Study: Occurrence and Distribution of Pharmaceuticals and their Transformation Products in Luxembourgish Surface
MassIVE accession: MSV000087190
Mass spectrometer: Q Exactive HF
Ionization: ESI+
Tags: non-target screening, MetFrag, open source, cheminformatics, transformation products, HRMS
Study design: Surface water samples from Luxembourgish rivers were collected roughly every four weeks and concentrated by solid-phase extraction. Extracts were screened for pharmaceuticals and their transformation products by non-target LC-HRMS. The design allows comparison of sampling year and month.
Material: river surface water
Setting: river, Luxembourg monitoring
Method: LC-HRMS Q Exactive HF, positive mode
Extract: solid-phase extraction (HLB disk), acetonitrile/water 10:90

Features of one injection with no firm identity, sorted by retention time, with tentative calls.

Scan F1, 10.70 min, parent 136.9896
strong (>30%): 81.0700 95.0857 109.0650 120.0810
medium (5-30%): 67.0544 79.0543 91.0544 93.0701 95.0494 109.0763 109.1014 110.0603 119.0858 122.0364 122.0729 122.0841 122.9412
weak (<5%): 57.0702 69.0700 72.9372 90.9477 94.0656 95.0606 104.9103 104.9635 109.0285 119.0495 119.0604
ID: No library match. Formula: undetermined.

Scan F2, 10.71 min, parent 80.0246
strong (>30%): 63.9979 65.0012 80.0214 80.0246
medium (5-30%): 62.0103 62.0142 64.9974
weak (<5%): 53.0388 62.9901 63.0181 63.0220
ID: Composition C2H7OS+; not identified further. The selected precursor is its M+1 isotope peak.

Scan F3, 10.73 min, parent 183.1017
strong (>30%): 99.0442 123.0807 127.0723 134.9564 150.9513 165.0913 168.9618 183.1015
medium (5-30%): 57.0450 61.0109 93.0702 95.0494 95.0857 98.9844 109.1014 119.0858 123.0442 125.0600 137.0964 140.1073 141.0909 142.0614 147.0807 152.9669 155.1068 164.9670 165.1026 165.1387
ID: Ion formula probably C10H15O3+.

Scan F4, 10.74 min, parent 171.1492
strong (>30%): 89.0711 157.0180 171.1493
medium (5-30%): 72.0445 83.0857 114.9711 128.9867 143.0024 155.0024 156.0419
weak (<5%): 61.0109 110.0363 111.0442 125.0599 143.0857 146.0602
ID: Ion formula probably C9H19N2O+.

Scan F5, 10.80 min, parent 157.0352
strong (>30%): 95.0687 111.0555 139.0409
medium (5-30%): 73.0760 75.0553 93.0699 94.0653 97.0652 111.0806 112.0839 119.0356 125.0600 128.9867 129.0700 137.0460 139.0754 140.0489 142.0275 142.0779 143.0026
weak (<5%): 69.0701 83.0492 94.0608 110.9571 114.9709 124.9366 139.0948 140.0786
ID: Ion formula probably C4H13O2S2+. This ion alone may not settle the call.

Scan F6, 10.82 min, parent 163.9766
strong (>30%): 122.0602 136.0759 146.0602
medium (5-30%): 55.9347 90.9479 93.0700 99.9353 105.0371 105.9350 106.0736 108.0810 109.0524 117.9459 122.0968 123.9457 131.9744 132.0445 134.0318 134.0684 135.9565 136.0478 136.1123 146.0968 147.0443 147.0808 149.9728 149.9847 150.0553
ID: Likely inorganic or metal-containing ion. This scan alone may not settle the call.

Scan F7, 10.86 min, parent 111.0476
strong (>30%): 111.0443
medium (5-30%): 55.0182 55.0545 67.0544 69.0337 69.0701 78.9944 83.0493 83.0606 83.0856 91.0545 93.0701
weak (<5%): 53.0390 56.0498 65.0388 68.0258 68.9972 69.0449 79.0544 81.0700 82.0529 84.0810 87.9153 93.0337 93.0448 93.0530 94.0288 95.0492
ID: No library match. Formula: undetermined.

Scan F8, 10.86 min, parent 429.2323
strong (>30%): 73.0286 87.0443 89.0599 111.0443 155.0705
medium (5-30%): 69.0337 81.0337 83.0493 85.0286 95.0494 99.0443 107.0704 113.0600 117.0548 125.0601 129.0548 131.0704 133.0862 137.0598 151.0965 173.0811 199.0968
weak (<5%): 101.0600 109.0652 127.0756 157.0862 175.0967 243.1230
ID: C18H37O11+; most likely C18H36O11 as [M+H]+. No structure assigned. Class: Organooxygen compounds.
Assigned peaks: 69.0337 C4H5O+ | 73.0286 C3H5O2+ | 81.0337 C5H5O+ | 83.0493 C5H7O+ | 85.0286 C4H5O2+ | 87.0443 C4H7O2+ | 89.0599 C4H9O2+ | 95.0494 C6H7O+ | 99.0443 C5H7O2+ | 101.0600 C5H9O2+ | 107.0704 C4H11O3+ | 111.0443 C6H7O2+ | 113.0600 C6H9O2+ | 117.0548 C5H9O3+ | 125.0601 C7H9O2+ | 129.0548 C6H9O3+ | 131.0704 C6H11O3+ | 133.0862 C6H13O3+ | 137.0598 C8H9O2+ | 151.0965 C6H15O4+ | 155.0705 C8H11O3+ | 173.0811 C8H13O4+ | 175.0967 C8H15O4+ | 199.0968 C10H15O4+

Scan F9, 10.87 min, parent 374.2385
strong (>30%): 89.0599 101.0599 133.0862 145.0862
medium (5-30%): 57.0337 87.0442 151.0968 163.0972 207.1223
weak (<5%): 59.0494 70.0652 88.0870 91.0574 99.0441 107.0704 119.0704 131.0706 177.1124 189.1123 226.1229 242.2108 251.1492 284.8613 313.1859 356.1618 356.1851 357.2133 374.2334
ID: Tentatively 1,3-bis[2-[2-(2-hydroxyethoxy)ethoxy]ethoxy]propan-2-ol, OCCOCCOCCOCC(O)COCCOCCOCCO or a related isomer (C15H32O9, [M+NH4]+). Class: Glycerolipids.
Assigned peaks: 57.0337 C3H5O+ | 87.0442 C4H7O2+ | 89.0599 C4H9O2+ | 101.0599 C5H9O2+ | 133.0862 C6H13O3+ | 145.0862 C7H13O3+ | 151.0968 C6H15O4+ | 163.0972 C7H15O4+ | 189.1123 C9H17O4+
Candidates for C15H32O9 [M+NH4]+, with the chance of each: 0.32 1,3-bis[2-[2-(2-hydroxyethoxy)ethoxy]ethoxy]propan-2-ol, OCCOCCOCCOCC(O)COCCOCCOCCO | 0.07 OCCOCCOCC(COCCOCCO)OCCOCCO | 0.04 OCCOCCOCCOCCOCCOCCOCC(O)CO | 0.57 something else

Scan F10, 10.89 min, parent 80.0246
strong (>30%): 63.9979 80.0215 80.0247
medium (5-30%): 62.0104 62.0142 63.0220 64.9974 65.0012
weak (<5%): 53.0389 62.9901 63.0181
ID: Composition C2H7OS+; not identified further. The selected precursor is its M+1 isotope peak.

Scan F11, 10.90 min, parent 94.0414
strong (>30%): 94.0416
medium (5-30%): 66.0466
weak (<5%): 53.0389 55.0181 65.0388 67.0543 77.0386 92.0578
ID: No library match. Formula: undetermined. Precursor loses CO to 66.0466. Fragments with one fitting formula: 65.0388 C5H5+, 53.0389 C4H5+.

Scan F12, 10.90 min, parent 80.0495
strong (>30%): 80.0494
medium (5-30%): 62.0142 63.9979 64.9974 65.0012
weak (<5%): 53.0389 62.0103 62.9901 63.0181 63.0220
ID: Ion formula probably C5H6N+.

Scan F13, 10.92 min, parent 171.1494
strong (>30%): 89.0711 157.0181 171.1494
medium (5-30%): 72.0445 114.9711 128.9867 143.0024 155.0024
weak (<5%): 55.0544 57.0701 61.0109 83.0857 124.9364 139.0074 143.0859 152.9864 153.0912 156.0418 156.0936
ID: Ion formula probably C9H19N2O+.

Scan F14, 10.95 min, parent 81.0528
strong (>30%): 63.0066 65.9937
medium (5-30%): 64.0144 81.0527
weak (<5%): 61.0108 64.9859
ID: Ion formula probably C5H6N+. The selected precursor is its M+1 isotope peak.

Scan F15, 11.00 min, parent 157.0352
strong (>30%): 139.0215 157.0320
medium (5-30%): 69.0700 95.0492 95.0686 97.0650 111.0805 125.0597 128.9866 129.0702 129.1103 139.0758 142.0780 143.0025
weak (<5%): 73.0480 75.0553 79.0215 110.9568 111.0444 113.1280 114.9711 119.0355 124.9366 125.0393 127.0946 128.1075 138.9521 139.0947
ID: Ion formula probably C4H13O2S2+. This ion alone may not settle the call.

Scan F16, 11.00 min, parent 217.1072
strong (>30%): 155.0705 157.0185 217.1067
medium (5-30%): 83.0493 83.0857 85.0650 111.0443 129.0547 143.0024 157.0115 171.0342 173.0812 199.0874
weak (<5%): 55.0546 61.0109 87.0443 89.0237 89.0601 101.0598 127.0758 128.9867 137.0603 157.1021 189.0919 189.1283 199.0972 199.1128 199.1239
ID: C10H17O5+; most likely C10H16O5 as [M+H]+. No structure assigned. This scan alone may not settle the call.
Assigned peaks: 55.0546 C4H7+ | 83.0493 C5H7O+ | 83.0857 C6H11+ | 85.0650 C5H9O+ | 101.0598 C5H9O2+ | 111.0443 C6H7O2+ | 129.0547 C6H9O3+ | 155.0705 C8H11O3+ | 173.0812 C8H13O4+ | 199.0972 C10H15O4+ | 217.1067 C10H17O5+ (precursor)
Candidates, with the chance of each: 0.17 Lactone G (AA-DEG), O=C1CCCCC(=O)OCCOCCO1 as [M+H]+ | 0.05 bis(2-hydroxyethyl) hexanedioate, O=C(CCCCC(=O)OCCO)OCCO as [M+H-H2O]+ | 0.78 something else

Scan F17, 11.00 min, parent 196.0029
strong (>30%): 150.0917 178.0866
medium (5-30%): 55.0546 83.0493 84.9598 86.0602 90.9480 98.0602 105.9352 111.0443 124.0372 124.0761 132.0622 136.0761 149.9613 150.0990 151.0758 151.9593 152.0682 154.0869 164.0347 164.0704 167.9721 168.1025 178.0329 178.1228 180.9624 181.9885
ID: Probably not a sample metabolite as such: iron adduct ion, FeC4H12O5+. This scan alone may not settle the call.

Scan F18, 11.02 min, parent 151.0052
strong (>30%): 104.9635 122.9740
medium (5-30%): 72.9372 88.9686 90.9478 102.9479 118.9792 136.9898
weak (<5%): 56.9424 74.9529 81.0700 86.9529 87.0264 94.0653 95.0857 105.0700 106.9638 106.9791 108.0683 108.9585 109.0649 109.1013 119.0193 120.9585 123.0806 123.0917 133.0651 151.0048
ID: Likely inorganic or metal-containing ion.

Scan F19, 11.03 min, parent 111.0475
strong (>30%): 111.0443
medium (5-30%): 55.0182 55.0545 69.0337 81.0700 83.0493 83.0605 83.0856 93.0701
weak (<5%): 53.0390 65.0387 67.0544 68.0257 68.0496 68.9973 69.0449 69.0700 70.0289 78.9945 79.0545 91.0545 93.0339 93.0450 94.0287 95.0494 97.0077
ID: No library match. Formula: undetermined.
